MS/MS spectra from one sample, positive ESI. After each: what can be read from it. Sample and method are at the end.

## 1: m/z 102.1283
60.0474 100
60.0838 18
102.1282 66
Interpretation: Best ion formula, uncertain: C6H16N+. Observed at 2.8 min.

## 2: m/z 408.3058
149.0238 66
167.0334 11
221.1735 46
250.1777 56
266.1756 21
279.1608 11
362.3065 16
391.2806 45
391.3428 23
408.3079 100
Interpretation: Best ion formula, uncertain: C22H43NNaO4+. This ion alone may not settle the call. Observed at 3.0 min.
Peak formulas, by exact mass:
- m/z 408.3079 C22H43NNaO4+ precursor
- m/z 391.2806 C22H40NaO4+ (loss of NH3)
- m/z 250.1777 C13H25NNaO2+ (loss of C9H18O2)
- m/z 221.1735 C11H25O4+ (loss of C11H18NNa)

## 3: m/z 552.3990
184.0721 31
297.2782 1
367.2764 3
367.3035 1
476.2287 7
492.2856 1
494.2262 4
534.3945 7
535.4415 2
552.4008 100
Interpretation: Likely formula C28H58NO7P ([M+H]+, ion C28H59NO7P+). Likely class: Glycerophospholipids. Observed at 3.1 min.
Peak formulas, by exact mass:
- m/z 552.4008 C28H59NO7P+ precursor
- m/z 534.3945 C28H57NO6P+ (loss of H2O)
- m/z 297.2782 C19H37O2+
- m/z 184.0721 C5H15NO4P+

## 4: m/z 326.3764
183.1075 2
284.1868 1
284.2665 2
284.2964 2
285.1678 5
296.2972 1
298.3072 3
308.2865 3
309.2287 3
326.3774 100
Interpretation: Best ion formula, uncertain: C22H48N+. This scan alone may not settle the call. Observed at 3.2 min.

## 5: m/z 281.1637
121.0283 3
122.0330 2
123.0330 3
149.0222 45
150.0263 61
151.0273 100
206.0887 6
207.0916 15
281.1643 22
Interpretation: Best ion formula, uncertain: C16H23O4+. The selected precursor is its M+2 isotope peak. Observed at 2.9 min.

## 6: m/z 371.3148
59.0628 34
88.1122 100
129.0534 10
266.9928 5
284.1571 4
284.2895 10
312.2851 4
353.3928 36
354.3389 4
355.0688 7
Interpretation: Best ion formula, uncertain: C22H43O4+. This scan alone may not settle the call. Observed at 3.1 min.

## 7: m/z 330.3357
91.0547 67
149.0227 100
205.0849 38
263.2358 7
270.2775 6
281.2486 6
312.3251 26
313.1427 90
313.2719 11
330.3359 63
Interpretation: Best ion formula, uncertain: C20H44NO2+. Much of the strong signal is not assigned to this ion. Observed at 2.9 min.

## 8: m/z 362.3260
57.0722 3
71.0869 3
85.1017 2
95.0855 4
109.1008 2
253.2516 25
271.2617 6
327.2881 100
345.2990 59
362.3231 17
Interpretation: Probably MG 17:0, C20H40O4, as [M+NH4]+. Observed at 3.1 min.
Peak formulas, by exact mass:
- m/z 362.3231 C20H44NO4+ precursor
- m/z 345.2990 C20H41O4+ (loss of NH3)
- m/z 327.2881 C20H39O3+ (loss of H2O + NH3)
- m/z 271.2617 C17H35O2+ (loss of C3H9NO2)
- m/z 253.2516 C17H33O+ (loss of C3H11NO3)

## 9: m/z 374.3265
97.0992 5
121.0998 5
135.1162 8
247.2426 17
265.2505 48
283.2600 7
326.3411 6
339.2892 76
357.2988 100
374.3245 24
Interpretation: Probably MG 18:1, C21H40O4, as [M+NH4]+. Observed at 2.8 min.
Peak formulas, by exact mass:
- m/z 374.3245 C21H44NO4+ precursor
- m/z 357.2988 C21H41O4+ (loss of NH3)
- m/z 339.2892 C21H39O3+ (loss of H2O + NH3)
- m/z 265.2505 C18H33O+ (loss of C3H11NO3)
- m/z 247.2426 C18H31+ (loss of C3H13NO4)
- m/z 135.1162 C10H15+

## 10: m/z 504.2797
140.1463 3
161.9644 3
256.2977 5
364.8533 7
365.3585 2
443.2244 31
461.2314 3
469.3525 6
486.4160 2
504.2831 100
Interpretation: Best ion formula, uncertain: C23H48KNO6P+. This ion alone may not settle the call. Observed at 2.9 min.

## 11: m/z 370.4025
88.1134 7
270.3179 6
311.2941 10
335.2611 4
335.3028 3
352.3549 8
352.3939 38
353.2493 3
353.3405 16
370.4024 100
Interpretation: Best ion formula, uncertain: C24H52NO+. This scan alone may not settle the call. Observed at 3.0 min.

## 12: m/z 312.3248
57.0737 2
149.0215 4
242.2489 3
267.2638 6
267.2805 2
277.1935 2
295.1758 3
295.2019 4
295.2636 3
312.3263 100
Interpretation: Best ion formula, uncertain: C20H42NO+. Observed at 2.9 min.

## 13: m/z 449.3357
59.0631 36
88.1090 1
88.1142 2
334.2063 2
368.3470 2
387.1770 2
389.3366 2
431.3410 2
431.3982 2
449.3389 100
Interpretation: Best ion formula, uncertain: C26H45N2O4+. This ion alone may not settle the call. Observed at 3.0 min.

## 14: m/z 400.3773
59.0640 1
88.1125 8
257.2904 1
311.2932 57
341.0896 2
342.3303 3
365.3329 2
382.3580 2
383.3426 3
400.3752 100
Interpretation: Best ion formula, uncertain: C24H50NO3+. This scan alone may not settle the call. Observed at 2.8 min.
Chance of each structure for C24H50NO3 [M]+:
- 2-hydroxyethyl-dimethyl-(2-octadecanoyloxyethyl)azanium, CCCCCCCCCCCCCCCCCC(=O)OCC[N+](C)(C)CCO: 0.18
- not listed: 0.82
Peak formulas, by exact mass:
- m/z 400.3752 C24H50NO3+ precursor
- m/z 311.2932 C20H39O2+ (loss of C4H11NO)
- m/z 88.1125 C5H14N+

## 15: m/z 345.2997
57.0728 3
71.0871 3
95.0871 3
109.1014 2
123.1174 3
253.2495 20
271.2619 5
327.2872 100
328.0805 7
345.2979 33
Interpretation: Tentatively the lipid MG 17:0 (C20H40O4, [M+H]+). This scan alone may not settle the call. Observed at 3.1 min.
Peak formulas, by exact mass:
- m/z 345.2979 C20H41O4+ precursor
- m/z 327.2872 C20H39O3+ (loss of H2O)
- m/z 271.2619 C17H35O2+ (loss of C3H6O2)

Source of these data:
Organism or sample type: Mus musculus
Strain: C57BL/6
Treatment: high-fat diet plus streptozotocin
Material: dorsal root ganglia
Time: 16 weeks of age
Project: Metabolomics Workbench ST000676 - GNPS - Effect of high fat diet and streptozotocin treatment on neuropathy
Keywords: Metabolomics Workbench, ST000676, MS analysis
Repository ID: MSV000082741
